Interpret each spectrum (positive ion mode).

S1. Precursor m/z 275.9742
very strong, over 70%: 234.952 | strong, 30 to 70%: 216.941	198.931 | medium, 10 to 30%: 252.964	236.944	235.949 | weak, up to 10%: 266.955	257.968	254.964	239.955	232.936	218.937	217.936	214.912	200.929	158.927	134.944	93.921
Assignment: Likely inorganic or metal-containing ion. Retention 29.1 min.

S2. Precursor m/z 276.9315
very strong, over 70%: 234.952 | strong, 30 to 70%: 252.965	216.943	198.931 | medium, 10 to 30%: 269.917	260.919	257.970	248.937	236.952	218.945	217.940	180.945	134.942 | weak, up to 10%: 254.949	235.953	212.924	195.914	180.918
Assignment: Likely inorganic or metal-containing ion. Retention 29.6 min.

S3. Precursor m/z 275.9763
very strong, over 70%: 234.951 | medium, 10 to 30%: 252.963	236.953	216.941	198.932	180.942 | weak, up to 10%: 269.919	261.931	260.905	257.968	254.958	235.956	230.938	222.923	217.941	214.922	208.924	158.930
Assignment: Likely inorganic or metal-containing ion. Retention 31.1 min.

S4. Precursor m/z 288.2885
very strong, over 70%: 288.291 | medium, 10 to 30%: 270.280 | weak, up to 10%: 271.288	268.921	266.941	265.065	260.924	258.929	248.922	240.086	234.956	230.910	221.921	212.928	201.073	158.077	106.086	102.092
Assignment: Best ion formula, uncertain: C17H38NO2+. Retention 31.2 min.

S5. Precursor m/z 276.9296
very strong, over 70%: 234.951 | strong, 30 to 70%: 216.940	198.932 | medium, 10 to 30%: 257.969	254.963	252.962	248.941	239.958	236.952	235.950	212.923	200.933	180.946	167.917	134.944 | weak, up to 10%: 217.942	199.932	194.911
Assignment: Likely inorganic or metal-containing ion. Retention 31.7 min.

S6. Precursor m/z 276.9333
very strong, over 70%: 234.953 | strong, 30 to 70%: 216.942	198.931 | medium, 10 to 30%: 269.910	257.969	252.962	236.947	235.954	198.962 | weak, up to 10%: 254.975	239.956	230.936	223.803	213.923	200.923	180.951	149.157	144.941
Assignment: Likely inorganic or metal-containing ion. Retention 33.2 min.

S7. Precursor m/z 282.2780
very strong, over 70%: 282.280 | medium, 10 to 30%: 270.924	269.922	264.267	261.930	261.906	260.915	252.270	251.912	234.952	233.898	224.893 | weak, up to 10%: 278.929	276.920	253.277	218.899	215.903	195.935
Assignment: Best ion formula, uncertain: C18H36NO+. Retention 33.3 min.

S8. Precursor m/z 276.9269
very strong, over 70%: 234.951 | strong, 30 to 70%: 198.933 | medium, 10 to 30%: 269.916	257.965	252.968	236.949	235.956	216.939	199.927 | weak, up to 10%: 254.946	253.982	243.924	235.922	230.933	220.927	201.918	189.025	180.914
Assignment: Likely inorganic or metal-containing ion. Retention 34.3 min.

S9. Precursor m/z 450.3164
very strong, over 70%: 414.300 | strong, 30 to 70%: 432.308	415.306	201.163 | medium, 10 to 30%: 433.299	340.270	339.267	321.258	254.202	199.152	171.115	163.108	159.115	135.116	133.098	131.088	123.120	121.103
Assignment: [M+H]+ of C26H43NO5; probably glycodeoxycholic acid, CC(CCC(=O)NCC(=O)O)C1CCC2C3CCC4CC(O)CCC4(C)C3CC(O)C12C or a near isomer. Retention 34.3 min.
Ranked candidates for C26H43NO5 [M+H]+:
  glycodeoxycholic acid, CC(CCC(=O)NCC(=O)O)C1CCC2C3CCC4CC(O)CCC4(C)C3CC(O)C12C: 0.36
  not listed: 0.64
Peaks:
  433.299: C26H41O5+ (loss of NH3)
  432.308: C26H42NO4+ (loss of H2O)
  414.300: C26H40NO3+ (loss of 2 H2O)
  339.267: C24H35O+ (loss of C2H9NO4)
  321.258: C24H33+ (loss of C2H11NO5)
  201.163: C15H21+
  171.115: C13H15+
  159.115: C12H15+
  135.116: C10H15+

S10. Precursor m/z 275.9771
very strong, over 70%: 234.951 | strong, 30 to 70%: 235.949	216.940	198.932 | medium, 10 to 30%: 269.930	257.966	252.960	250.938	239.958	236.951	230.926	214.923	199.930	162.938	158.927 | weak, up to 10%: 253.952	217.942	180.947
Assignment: Likely inorganic or metal-containing ion. Retention 35.0 min.

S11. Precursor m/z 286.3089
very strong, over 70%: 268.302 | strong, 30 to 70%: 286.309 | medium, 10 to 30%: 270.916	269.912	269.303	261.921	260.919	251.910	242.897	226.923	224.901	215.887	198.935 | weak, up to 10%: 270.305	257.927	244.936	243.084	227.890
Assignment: Tentatively the lipid SPB 18:0;O (C18H39NO, [M+H]+). Much of the strong signal is not assigned to this ion. Retention 35.1 min.

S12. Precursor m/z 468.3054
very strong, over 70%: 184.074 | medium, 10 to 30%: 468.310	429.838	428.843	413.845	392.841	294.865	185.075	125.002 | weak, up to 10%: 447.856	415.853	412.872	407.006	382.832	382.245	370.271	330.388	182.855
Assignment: Best ion formula, uncertain: C22H47NO7P+. Retention 36.5 min.
Peaks:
  468.310: precursor
  370.271: C17H41NO5P+ (loss of C5H6O2)
  184.074: C5H15NO4P+

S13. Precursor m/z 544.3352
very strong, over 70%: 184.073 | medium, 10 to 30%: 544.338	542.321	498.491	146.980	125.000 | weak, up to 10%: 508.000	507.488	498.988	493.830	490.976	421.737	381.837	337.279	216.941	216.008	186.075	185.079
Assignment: Best ion formula, uncertain: C28H51NO7P+. This scan alone may not settle the call. Retention 39.2 min.
Peaks:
  544.338: precursor
  216.008: C7H7NO5P+
  185.079: C9H13O4+
  184.073: C5H15NO4P+
  125.000: C2H6O4P+

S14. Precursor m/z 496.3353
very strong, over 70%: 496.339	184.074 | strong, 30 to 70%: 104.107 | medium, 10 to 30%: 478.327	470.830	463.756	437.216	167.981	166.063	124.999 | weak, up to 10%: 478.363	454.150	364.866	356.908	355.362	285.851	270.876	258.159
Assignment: Best ion formula, uncertain: C24H51NO7P+. Class: Glycerophospholipids. Retention 41.2 min.
Peaks:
  496.339: precursor
  478.327: C24H49NO6P+ (loss of H2O)
  166.063: C5H13NO3P+
  124.999: C2H6O4P+
  104.107: C5H14NO+

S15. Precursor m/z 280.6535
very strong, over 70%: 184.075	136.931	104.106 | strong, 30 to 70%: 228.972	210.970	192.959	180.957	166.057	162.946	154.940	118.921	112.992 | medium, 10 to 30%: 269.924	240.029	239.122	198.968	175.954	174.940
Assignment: Likely inorganic or metal-containing ion. Retention 42.6 min.

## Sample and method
Species: Homo sapiens
Acquired on: maXis
Study design: Metabolomics of human cystic fibrosis lung tissue samples analysed by mass spectrometry.
Sample: clinical group: cystic fibrosis; method: maXis instrument; material: lung tissue
Title: CysticFibrosis LungTissue
